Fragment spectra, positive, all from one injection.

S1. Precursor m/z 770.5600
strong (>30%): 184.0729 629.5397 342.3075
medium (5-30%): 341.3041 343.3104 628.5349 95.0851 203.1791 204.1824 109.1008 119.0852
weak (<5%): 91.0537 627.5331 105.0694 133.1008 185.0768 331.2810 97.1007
Fragments with one fitting formula: 119.0852 C9H11+, 109.1008 C8H13+, 95.0851 C7H11+. No confident formula. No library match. Observed at 20.8 min.

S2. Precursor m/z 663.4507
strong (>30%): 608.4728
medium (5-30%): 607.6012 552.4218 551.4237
Composition C42H64O4P+; not identified further. This scan alone may not settle the call. Much of the strong signal is not assigned to this ion. Observed at 20.9 min.

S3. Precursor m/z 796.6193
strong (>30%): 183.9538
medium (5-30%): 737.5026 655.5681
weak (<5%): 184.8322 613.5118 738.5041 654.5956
Best ion formula, uncertain: C46H87NO7P+. This scan alone may not settle the call. Observed at 20.9 min.

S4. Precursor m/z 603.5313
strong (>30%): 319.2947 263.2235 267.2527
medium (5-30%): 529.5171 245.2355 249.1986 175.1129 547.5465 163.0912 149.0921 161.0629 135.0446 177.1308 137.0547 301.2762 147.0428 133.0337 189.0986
Best ion formula, uncertain: C39H71O4+. Observed at 21.0 min.

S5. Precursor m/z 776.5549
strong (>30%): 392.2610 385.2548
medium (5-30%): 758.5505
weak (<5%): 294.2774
Best ion formula, uncertain: C45H79NO7P+. Class: Glycerophospholipids. This scan alone may not settle the call. (p = 0.83). Observed at 21.2 min.

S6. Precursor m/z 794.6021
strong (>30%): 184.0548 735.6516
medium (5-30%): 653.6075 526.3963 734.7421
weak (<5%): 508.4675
Best ion formula, uncertain: C46H85NO7P+. Much of the strong signal is not assigned to this ion. Observed at 21.4 min.

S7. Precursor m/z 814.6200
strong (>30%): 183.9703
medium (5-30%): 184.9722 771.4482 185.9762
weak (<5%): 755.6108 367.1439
Best ion formula, uncertain: C46H87NO8P+. What was isolated is the M+2 isotope of that ion. Observed at 21.4 min.

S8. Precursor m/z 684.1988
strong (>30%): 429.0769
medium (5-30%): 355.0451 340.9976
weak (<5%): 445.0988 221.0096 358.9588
Reads as siloxane background ion. This scan alone may not settle the call. (p = 0.93). Observed at 21.5 min.

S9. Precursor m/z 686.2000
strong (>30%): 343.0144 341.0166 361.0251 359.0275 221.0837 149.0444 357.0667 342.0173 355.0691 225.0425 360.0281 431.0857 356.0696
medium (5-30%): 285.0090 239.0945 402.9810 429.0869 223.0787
Fragments with one fitting formula: 149.0444 C5H9O5+. No confident formula. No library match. Observed at 21.5 min.

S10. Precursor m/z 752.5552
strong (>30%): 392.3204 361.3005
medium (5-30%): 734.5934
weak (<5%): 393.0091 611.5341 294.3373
Best ion formula, uncertain: C43H79NO7P+. Class: Glycerophospholipids. (p = 0.72). Observed at 21.6 min.

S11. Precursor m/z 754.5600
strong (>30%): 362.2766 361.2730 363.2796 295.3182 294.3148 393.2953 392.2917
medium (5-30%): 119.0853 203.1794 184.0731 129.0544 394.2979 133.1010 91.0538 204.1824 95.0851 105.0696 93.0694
Fragments with one fitting formula: 133.1010 C10H13+, 129.0544 C6H9O3+, 119.0853 C9H11+, 105.0696 C8H9+, 95.0851 C7H11+, 93.0694 C7H9+, 91.0538 C7H7+. Commonly read as 91.0538 (benzyl or tropylium), though other structures fit. No confident formula. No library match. Observed at 21.6 min.

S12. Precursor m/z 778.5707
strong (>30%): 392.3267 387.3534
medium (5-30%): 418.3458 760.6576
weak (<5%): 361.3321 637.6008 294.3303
Composition C45H81NO7P+; not identified further. Class: Glycerophospholipids. This scan alone may not settle the call. (p = 0.98). Observed at 21.7 min.
Peak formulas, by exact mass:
392.3267 = C21H47NO3P+
418.3458 = C30H44N+

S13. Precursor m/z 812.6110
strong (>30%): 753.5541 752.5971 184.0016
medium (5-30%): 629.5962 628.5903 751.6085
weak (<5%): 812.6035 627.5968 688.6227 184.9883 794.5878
Best ion formula, uncertain: C46H87NO8P+. This scan alone may not settle the call. Observed at 21.7 min.

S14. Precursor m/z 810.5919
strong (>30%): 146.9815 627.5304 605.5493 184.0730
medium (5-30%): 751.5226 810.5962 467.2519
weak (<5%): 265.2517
Best ion formula, uncertain: C44H86NNaO8P+. This scan alone may not settle the call. (p = 0.88). Observed at 21.8 min.
Peak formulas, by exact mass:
146.9815 = C2H5NaO4P+
467.2519 = C23H41NaO6P+
605.5493 = C39H73O4+
627.5304 = C39H72NaO4+
751.5226 = C41H77NaO8P+
810.5962 = C44H86NNaO8P+ precursor

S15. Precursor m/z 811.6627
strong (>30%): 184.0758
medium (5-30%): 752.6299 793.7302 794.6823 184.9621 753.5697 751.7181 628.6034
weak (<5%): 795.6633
Likely the lipid SM 42:3;O2 (C47H91N2O6P, [M+H]+). (p = 0.75). Observed at 21.9 min.
Peak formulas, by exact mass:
184.0758 = C12H10NO+
752.6299 = C45H87NO5P+

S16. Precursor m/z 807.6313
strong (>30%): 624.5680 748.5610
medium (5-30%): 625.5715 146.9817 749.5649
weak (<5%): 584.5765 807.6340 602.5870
A weak lead: SM 40:2;O2, C45H89N2O6P, [M+Na]+. (p = 0.50). Observed at 22.1 min.
Peak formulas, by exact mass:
146.9817 = C2H5NaO4P+
748.5610 = C42H80NNaO6P+
807.6340 = C45H89N2NaO6P+ precursor

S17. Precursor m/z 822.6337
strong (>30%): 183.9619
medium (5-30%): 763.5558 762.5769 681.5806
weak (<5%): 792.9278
Best ion formula, uncertain: C48H89NO7P+. This scan alone may not settle the call. Much of the strong signal is not assigned to this ion. Observed at 22.1 min.

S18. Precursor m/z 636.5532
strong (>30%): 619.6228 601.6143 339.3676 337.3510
Composition C39H74NO5+; not identified further. This scan alone may not settle the call. Much of the strong signal is not assigned to this ion. Observed at 22.2 min.

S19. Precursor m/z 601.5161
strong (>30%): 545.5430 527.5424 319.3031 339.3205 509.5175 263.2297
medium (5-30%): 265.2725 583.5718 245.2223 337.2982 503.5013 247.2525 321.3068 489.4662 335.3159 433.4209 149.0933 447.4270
Best ion formula, uncertain: C39H69O4+. Much of the strong signal is not assigned to this ion. Observed at 22.2 min.

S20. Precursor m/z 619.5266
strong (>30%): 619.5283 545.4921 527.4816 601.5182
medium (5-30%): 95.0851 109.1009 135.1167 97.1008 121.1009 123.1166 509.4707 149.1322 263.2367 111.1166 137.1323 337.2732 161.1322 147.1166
Ion C39H71O5+, likely [M+H]+ of C39H70O5; structure open. (p = 0.85). Observed at 22.3 min.
Peak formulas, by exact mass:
95.0851 = C7H11+
97.1008 = C7H13+
109.1009 = C8H13+
111.1166 = C8H15+
121.1009 = C9H13+
123.1166 = C9H15+
135.1167 = C10H15+
137.1323 = C10H17+
147.1166 = C11H15+
149.1322 = C11H17+
161.1322 = C12H17+
263.2367 = C18H31O+
337.2732 = C21H37O3+
509.4707 = C36H61O+
527.4816 = C36H63O2+
545.4921 = C36H65O3+
601.5182 = C39H69O4+
619.5283 = C39H71O5+ precursor

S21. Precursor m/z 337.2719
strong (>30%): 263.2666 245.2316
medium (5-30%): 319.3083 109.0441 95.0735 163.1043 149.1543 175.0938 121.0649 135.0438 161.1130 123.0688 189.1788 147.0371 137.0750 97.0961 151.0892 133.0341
Best ion formula, uncertain: C21H37O3+. Much of the strong signal is not assigned to this ion. Observed at 22.3 min.

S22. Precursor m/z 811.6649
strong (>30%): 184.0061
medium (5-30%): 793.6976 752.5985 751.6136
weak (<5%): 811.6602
Ion C47H92N2O6P+, likely [M+H]+ of C47H91N2O6P; structure open. This scan alone may not settle the call. (p = 0.79). Observed at 22.3 min.

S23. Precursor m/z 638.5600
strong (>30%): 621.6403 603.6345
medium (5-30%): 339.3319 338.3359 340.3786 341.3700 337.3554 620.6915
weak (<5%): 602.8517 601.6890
Best ion formula, uncertain: C39H74NO5+. What was isolated is the M+2 isotope of that ion. Observed at 22.3 min.

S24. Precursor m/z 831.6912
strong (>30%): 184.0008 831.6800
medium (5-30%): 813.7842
Ion C47H96N2O7P+, likely [M+H]+ of C47H95N2O7P; structure open. This scan alone may not settle the call. (p = 0.78). Observed at 22.3 min.
Peak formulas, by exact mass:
184.0008 = C3H7NO6P+

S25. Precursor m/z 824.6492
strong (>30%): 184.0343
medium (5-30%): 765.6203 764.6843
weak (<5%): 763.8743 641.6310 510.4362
Best ion formula, uncertain: C48H91NO7P+. Much of the strong signal is not assigned to this ion. Observed at 22.4 min.

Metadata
Sample origin: Homo sapiens
MS platform: LTQ Velos ETD
Preparation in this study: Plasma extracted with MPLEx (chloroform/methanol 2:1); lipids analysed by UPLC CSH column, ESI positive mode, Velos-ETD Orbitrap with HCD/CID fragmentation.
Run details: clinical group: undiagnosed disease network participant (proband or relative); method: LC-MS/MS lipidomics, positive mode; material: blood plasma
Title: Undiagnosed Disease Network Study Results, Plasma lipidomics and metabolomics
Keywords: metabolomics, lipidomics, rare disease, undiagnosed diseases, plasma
